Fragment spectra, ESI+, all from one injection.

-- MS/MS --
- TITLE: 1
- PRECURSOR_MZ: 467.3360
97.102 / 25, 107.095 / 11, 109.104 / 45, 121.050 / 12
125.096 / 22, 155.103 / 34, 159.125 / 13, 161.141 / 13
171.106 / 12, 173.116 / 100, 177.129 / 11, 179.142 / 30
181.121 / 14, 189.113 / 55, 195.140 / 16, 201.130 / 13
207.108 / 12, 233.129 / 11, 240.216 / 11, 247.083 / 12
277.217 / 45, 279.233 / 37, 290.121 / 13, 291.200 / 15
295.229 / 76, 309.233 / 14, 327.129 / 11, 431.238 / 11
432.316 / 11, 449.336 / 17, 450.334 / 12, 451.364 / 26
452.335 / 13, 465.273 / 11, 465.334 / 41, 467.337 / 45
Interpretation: By mass alone: 161.141 C6H17N4O+, 97.102 C7H13+. tR 381 s.

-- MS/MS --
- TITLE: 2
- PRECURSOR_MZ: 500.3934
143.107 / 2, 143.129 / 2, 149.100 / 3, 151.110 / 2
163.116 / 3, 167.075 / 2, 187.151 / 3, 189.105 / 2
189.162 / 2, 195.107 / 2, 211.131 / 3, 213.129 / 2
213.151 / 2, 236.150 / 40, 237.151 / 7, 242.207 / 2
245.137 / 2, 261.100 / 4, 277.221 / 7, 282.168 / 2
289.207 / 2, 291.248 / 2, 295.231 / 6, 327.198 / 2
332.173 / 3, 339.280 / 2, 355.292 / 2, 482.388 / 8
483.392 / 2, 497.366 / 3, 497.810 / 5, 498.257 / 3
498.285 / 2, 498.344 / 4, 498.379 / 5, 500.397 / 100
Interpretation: Best ion formula, uncertain: C28H54NO6+. tR 382 s.
Fragment ions: m/z 500.397 C28H54NO6+ precursor | m/z 482.388 C28H52NO5+ (H2O lost) | m/z 245.137 C12H21O5+ | m/z 236.150 C10H22NO5+ | m/z 213.129 C15H17O+ | m/z 211.131 C12H19O3+ | m/z 189.162 C14H21+ | m/z 143.107 C8H15O2+

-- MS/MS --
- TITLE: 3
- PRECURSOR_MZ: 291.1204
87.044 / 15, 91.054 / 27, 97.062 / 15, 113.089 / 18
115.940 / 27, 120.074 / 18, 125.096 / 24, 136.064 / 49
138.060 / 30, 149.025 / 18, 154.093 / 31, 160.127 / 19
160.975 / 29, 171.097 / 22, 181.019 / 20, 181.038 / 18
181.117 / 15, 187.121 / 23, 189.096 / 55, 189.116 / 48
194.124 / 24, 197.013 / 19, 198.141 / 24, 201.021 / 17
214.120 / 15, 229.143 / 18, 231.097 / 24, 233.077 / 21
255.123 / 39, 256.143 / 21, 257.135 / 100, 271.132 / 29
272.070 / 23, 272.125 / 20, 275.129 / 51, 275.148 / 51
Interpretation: Mass differences fit H2S to 257.135. By mass alone: 87.044 C4H7O2+. tR 170 s.

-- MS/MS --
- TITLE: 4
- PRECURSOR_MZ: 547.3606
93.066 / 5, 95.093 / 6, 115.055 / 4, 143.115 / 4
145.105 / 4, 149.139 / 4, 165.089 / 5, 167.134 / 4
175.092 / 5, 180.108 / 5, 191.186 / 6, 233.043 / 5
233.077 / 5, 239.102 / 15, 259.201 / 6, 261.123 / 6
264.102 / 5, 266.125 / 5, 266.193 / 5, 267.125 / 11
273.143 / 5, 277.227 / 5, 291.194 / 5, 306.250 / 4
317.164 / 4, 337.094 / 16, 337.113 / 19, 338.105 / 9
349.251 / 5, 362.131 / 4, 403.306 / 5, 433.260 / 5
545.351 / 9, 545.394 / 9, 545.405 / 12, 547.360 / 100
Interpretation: By mass alone: 149.139 C5H17N4O+, 115.055 C9H7+. tR 444 s.

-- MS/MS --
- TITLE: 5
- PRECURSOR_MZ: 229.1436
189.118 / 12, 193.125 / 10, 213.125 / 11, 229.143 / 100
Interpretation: Best ion formula, uncertain: C12H21O4+. This ion alone may not settle the call. tR 509 s.

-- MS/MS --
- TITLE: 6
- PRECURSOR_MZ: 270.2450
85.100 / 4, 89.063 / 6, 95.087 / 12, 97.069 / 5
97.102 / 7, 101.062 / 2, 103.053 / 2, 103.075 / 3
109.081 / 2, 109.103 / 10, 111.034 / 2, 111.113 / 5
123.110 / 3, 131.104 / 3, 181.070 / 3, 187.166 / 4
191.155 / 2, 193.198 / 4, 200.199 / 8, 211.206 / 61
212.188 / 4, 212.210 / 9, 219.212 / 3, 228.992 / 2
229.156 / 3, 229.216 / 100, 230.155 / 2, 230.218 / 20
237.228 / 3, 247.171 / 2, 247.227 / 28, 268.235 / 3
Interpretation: By mass alone: 97.102 C7H13+, 95.087 C7H11+. Ranked ion formulas (unconfirmed): C16H32NO2+ (45% of fragment height). tR 420 s.

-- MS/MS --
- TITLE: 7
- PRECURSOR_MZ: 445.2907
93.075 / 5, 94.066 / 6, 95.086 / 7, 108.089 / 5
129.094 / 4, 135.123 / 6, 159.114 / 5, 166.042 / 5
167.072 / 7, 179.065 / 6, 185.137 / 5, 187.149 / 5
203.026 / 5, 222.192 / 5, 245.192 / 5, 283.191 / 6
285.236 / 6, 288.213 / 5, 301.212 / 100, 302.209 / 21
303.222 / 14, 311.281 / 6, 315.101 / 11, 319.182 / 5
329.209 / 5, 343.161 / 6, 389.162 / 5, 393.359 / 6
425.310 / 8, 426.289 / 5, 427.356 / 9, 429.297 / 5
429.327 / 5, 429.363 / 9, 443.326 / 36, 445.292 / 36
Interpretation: By mass alone: 95.086 C7H11+, 94.066 C6H8N+. tR 456 s.

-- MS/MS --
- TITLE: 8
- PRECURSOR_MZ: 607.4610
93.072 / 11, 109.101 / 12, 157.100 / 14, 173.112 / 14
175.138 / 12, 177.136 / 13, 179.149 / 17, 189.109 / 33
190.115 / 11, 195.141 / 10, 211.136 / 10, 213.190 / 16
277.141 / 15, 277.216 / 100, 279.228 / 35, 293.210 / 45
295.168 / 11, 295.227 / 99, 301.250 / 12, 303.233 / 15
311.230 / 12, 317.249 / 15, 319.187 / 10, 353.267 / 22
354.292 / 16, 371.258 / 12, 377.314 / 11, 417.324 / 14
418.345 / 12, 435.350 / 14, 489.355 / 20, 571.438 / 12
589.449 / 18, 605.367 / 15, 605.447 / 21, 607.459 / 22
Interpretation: Mass differences fit H2O to 589.449, 2 H2O to 571.438. tR 426 s.

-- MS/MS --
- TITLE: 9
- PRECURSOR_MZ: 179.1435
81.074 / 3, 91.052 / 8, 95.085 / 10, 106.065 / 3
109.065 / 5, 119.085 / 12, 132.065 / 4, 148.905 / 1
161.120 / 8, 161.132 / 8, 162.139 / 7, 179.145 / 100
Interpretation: Ion C12H19O+, likely [M+H]+ of C12H18O; structure open. tR 365 s.
Candidates for C12H18O [M+H]+, with the chance of each: 14% 4-methyl-8-methylideneadamantan-2-ol, C=C1C2CC3CC1C(O)C(C2)C3C | 86% other
Fragment ions: m/z 179.145 C12H19O+ precursor | m/z 161.132 C12H17+ (H2O lost) | m/z 119.085 C9H11+ (C3H8O lost) | m/z 109.065 C7H9O+ (C5H10 lost) | m/z 95.085 C7H11+ (C5H8O lost)

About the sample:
Species: Homo sapiens
Acquired on: maXis
Run details: material: skin swab; treatment: decomposition of donor body outdoors; clinical group: deceased; extract: 80% methanol; method: reverse phase C18, positive ESI, maXis II
Project: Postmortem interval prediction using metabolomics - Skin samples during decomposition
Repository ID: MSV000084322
